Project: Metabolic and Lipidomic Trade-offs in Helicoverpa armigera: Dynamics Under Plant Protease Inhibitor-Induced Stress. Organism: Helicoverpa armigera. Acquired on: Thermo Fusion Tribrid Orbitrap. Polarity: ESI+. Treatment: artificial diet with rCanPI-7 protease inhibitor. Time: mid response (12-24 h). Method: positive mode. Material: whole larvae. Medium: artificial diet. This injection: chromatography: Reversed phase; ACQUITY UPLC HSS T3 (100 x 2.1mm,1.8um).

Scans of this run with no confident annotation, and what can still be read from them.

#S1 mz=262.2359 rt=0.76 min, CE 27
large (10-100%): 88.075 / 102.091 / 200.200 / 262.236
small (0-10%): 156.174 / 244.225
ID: Likely 2-[2-(2-hydroxyethoxy)ethyl-octylamino]ethanol, CCCCCCCCN(CCO)CCOCCO (C14H31NO3, [M+H]+). Estimated probability 0.70.
Assigned peaks: 262.236: C14H32NO3+ precursor | 244.225: C14H30NO2+ (loss of H2O) | 200.200: C12H26NO+ (*CCN(CCO)CCCCCCCC) | 102.091: C5H12NO+ | 88.075: C4H10NO+
Candidates for C14H31NO3 [M+H]+, with the chance of each: 2-[2-(2-hydroxyethoxy)ethyl-octylamino]ethanol, CCCCCCCCN(CCO)CCOCCO (0.70) | none of these (0.30)

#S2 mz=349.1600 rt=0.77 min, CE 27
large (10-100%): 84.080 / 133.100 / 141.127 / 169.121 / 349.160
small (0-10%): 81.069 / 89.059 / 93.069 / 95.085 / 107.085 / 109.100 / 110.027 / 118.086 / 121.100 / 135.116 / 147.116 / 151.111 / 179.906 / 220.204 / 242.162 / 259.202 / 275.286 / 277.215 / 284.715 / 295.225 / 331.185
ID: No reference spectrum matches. Formula candidates: C14H25N2O8+ 0.28. Small ions: 147.116 C11H15+, 121.100 C9H13+, 118.086 C5H12NO2+, 109.100 C8H13+, 107.085 C8H11+, 95.085 C7H11+, 93.069 C7H9+, 89.059 C4H9O2+, 84.080 C5H10N+, 81.069 C6H9+. Commonly read as 84.080 (lysine or pipecolate immonium), though other structures fit.

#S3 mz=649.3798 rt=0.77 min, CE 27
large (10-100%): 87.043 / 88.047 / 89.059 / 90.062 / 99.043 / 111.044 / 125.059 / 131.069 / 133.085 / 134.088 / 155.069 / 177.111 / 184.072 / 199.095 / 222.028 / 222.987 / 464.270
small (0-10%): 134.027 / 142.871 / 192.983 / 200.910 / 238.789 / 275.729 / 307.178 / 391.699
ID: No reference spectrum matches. No formula scored well. Small ions: 89.059 C4H9O2+, 87.043 C4H7O2+. Commonly read as 89.059 (polyethylene glycol unit), though other structures fit.

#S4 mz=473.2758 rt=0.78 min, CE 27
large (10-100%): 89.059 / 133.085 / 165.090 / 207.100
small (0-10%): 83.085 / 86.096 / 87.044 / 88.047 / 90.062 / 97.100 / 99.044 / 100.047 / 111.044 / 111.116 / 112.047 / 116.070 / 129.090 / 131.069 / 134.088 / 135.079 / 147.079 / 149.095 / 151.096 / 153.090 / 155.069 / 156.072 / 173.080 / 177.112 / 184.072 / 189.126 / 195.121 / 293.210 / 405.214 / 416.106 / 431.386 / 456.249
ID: Best ion formula, uncertain: C20H42NO11+. The selected precursor is its M+1 isotope peak. Estimated probability 0.65. The spectrum may be mixed.

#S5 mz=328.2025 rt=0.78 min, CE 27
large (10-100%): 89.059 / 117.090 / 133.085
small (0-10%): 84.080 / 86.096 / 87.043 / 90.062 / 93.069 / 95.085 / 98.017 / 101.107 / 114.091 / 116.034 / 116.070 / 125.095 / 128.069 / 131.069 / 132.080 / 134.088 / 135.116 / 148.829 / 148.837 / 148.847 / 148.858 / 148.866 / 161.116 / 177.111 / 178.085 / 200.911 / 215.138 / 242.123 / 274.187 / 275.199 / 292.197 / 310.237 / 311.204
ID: Tentatively heptaethylene glycol, OCCOCCOCCOCCOCCOCCOCCO (C14H30O8, [M+H]+). The selected precursor is its M+1 isotope peak. Estimated probability 0.67. The spectrum may be mixed.

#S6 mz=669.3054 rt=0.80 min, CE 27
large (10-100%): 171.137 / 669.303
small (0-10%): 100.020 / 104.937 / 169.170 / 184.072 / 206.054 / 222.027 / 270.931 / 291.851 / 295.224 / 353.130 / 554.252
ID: Likely formula C28H54O15 ([M+K]+, ion C28H54KO15+). Another ion of the same compound would help confirm this. Estimated probability 0.83.
Assigned peaks: 669.303: C28H54KO15+ precursor | 295.224: C18H31O3+ | 270.931: C3H4KO12+ | 171.137: C10H19O2+

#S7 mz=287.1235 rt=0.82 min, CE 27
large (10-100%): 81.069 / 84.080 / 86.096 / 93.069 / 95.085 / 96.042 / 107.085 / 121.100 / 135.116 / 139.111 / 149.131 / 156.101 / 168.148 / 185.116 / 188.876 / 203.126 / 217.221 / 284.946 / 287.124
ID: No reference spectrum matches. Formula candidates: C12H19N2O6+ 0.63. The first would be C12H18N2O6 as [M+H]+. Assuming C12H19N2O6+: assigned ions: 203.126 C10H19O4+, 185.116 C10H17O3+, 156.101 C8H14NO2+, 149.131 C11H17+, 139.111 C9H15O+, 135.116 C10H15+, 121.100 C9H13+, 107.085 C8H11+, 95.085 C7H11+, 93.069 C7H9+, 86.096 C5H12N+, 84.080 C5H10N+, 81.069 C6H9+.

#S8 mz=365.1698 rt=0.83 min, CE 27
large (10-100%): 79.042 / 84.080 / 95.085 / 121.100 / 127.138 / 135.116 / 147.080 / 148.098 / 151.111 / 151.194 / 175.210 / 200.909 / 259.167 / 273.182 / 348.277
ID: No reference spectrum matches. Formula candidates: C18H25N2O6+ 0.18. Small ions: 95.085 C7H11+, 84.080 C5H10N+. Commonly read as 84.080 (lysine or pipecolate immonium), though other structures fit.

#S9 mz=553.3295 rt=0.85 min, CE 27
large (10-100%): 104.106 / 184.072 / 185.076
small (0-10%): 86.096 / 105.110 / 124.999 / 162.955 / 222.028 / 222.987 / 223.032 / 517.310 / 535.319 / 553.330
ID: A weak lead: LPC 18:2;O2, C26H50NO9P, [M+H]+. The selected precursor is its M+1 isotope peak. Estimated probability 0.66.

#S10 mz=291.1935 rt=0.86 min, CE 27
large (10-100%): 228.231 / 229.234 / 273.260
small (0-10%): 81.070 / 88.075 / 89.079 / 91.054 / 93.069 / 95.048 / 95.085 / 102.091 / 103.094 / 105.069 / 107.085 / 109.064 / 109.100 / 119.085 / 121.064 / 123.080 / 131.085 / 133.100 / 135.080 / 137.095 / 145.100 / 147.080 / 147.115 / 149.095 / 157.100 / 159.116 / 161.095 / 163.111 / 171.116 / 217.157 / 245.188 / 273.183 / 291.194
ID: Best ion formula, uncertain: C18H27O3+. This scan alone may not settle the call. The spectrum may be mixed.

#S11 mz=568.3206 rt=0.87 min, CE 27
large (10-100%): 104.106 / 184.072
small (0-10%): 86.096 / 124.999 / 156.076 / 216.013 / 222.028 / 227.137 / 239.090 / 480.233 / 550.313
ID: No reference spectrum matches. Formula candidates: C24H52NNaO10P+ 0.13. Small ions: 104.106 C5H14NO+.

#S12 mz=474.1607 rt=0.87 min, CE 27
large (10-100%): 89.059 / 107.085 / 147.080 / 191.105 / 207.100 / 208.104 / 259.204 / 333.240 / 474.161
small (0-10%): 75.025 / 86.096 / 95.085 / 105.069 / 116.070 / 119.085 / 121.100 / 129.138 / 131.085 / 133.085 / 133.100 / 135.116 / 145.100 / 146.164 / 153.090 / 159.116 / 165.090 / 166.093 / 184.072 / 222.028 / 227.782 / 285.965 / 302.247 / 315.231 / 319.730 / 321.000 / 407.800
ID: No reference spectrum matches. No formula scored well. Small ions: 146.164 C7H20N3+, 129.138 C7H17N2+, 119.085 C9H11+, 116.070 C5H10NO2+, 95.085 C7H11+, 89.059 C4H9O2+, 86.096 C5H12N+. Commonly read as 89.059 (polyethylene glycol unit), though other structures fit.

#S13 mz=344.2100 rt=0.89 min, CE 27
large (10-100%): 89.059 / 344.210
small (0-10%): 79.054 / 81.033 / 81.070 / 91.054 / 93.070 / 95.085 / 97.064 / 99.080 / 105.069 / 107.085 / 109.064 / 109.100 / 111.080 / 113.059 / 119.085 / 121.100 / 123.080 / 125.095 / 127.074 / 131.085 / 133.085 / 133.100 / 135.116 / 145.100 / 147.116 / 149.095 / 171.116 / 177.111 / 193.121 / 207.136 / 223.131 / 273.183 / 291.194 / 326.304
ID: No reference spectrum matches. No formula scored well. Small ions: 131.085 C10H11+, 121.100 C9H13+, 95.085 C7H11+, 93.070 C7H9+, 91.054 C7H7+, 89.059 C4H9O2+, 81.070 C6H9+, 79.054 C6H7+. Commonly read as 89.059 (polyethylene glycol unit), though other structures fit.

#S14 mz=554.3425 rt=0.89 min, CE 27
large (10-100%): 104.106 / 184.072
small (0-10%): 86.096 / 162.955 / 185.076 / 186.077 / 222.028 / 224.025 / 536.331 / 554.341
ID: Likely formula C26H52NO9P ([M+H]+, ion C26H53NO9P+). Class: Glycerophospholipids. Estimated probability 0.97.
Assigned peaks: 554.341: C26H53NO9P+ precursor | 184.072: C5H15NO4P+ | 104.106: C5H14NO+
Candidates for C26H52NO9P [M+H]+, with the chance of each: CC(=O)OC(COCCCCCCCCCCCCCCCC(=O)O)COP(=O)([O-])OCC[N+](C)(C)C (0.09) | none of these (0.91)

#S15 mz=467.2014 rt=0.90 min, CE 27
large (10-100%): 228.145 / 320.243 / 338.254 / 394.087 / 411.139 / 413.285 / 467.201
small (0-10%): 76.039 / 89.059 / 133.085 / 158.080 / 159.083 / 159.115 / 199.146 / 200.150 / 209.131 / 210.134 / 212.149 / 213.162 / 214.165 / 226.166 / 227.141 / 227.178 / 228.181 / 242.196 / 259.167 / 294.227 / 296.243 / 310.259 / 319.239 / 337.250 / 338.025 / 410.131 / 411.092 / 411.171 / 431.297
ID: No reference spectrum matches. No formula scored well. Neutral losses: C4H8 to 411.139. Small ions: 89.059 C4H9O2+, 76.039 C2H6NO2+.

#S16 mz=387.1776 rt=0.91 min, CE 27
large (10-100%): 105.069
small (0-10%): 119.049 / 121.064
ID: Tentatively Cc1ccc(C2OC3COC(c4ccc(C)cc4)OC3C(C(O)CO)O2)cc1 (C22H26O6, [M+H]+). Estimated probability 0.66.
Assigned peaks: 121.064: C8H9O+ | 105.069: C8H9+
Candidates for C22H26O6 [M+H]+, with the chance of each: Cc1ccc(C2OC3COC(c4ccc(C)cc4)OC3C(C(O)CO)O2)cc1 (0.66) | Cc1ccccc1C1OC2COC(c3ccccc3C)OC2C(C(O)CO)O1 (0.03) | none of these (0.31)
